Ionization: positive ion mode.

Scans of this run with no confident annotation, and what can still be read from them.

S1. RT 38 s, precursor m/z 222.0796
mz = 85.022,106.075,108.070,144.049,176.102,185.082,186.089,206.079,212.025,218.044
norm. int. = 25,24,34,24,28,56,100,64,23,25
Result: No annotation.

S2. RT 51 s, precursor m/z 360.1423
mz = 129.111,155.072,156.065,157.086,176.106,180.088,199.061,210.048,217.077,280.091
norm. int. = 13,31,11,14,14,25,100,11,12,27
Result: Small ions: 156.065 C7H10NO3+.

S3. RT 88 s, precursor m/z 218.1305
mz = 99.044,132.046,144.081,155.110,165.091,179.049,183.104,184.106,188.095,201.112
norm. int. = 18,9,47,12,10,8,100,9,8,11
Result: Small ions: 144.081 C10H10N+.

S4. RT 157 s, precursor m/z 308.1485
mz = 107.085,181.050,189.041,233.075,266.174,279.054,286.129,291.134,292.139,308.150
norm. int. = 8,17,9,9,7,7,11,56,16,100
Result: Small ions: 107.085 C8H11+.

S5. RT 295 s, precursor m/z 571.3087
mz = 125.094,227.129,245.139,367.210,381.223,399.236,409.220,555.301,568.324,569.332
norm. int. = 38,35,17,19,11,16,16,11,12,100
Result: Tentative composition C29H47O11+. This ion alone may not settle the call. Some main peaks are unassigned, so the spectrum may be mixed.

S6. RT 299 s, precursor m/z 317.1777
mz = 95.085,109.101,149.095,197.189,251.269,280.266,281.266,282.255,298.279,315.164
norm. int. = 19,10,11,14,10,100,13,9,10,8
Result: Small ions: 109.101 C8H13+, 95.085 C7H11+.

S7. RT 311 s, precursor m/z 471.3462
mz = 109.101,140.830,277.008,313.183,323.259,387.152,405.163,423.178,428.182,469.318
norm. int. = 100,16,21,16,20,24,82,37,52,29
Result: Tentative composition C30H47O4+. Some main peaks are unassigned, so the spectrum may be mixed.

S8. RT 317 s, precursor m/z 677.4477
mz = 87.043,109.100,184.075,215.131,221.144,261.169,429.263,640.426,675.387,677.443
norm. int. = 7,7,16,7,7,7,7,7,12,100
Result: Small ions: 109.100 C8H13+.

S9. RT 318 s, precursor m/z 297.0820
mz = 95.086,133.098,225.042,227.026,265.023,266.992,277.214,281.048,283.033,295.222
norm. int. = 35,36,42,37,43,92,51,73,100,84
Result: Small ions: 95.086 C7H11+.

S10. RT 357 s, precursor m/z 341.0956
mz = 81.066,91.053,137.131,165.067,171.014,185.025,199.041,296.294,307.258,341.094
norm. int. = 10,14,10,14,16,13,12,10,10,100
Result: Unknown.

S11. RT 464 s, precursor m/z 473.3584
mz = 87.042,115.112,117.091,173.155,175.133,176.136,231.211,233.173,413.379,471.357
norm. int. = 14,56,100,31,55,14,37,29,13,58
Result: Small ions: 117.091 C6H13O2+, 115.112 C7H15O+.

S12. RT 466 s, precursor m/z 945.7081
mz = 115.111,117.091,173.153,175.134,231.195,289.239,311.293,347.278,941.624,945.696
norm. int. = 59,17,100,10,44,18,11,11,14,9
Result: Tentative composition C49H101O16+. Confidence 0.53.
Ranked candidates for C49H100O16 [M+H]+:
CCCCOC(C)COC(C)COC(C)COC(C)COC(C)COC(C)COC(C)COC(C)COC(C)COC(C)COC(C)COC(C)COC(C)COC(C)COC(C)CO 0.11
CCCCOCC(C)OCC(C)OCC(C)OCC(C)OCC(C)OCC(C)OCC(C)OCC(C)OCC(C)OCC(C)OCC(C)OCC(C)OCC(C)OCC(C)OCC(C)O (in silico) 0.07
CC(C)COC(C)COC(C)COC(C)COC(C)COC(C)COC(C)COC(C)COC(C)COC(C)COC(C)COC(C)COC(C)COC(C)COC(C)COC(C)CO 0.06
none of these 0.76
Peak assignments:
115.111 C7H15O+
117.091 C6H13O2+
173.153 C10H21O2+
175.134 C9H19O3+
231.195 C13H27O3+
289.239 C16H33O4+
311.293 C20H39O2+
347.278 C19H39O5+

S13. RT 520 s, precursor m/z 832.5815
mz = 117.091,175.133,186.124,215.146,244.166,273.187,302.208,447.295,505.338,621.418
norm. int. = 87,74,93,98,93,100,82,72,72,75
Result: Small ions: 117.091 C6H13O2+.

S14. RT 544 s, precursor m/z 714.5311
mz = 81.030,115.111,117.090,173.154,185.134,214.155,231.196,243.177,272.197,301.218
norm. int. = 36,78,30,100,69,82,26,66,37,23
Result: Small ions: 173.154 C10H21O2+.

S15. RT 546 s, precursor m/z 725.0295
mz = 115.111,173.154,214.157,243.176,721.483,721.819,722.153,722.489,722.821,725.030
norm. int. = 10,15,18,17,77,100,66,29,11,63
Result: Small ions: 173.154 C10H21O2+.

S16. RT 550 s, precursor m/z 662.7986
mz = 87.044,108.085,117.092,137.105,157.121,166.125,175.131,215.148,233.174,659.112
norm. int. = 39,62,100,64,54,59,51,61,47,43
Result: Small ions: 117.092 C6H13O2+, 87.044 C4H7O2+.

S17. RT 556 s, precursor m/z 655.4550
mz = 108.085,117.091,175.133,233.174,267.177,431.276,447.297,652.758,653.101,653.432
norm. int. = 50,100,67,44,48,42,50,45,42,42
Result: Small ions: 117.091 C6H13O2+.

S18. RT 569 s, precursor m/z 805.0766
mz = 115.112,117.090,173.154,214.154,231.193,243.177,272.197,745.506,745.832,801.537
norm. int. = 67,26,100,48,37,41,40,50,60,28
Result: Small ions: 173.154 C10H21O2+, 115.112 C7H15O+.

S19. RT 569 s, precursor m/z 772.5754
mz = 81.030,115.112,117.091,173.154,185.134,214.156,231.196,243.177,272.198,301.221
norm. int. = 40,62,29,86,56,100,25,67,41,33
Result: Small ions: 173.154 C10H21O2+, 117.091 C6H13O2+, 115.112 C7H15O+.

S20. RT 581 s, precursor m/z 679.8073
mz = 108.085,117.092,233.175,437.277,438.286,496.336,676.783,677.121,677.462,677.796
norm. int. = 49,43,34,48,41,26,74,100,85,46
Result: Small ions: 117.092 C6H13O2+.

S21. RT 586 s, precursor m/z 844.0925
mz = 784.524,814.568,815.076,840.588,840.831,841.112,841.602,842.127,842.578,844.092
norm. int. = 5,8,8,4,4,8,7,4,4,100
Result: No confident match or formula.

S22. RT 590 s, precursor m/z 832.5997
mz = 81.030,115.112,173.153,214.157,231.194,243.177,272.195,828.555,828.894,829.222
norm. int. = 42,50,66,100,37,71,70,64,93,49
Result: Small ions: 115.112 C7H15O+.

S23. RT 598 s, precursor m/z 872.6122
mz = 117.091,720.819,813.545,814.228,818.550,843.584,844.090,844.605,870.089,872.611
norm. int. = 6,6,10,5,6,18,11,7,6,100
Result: Small ions: 117.091 C6H13O2+.
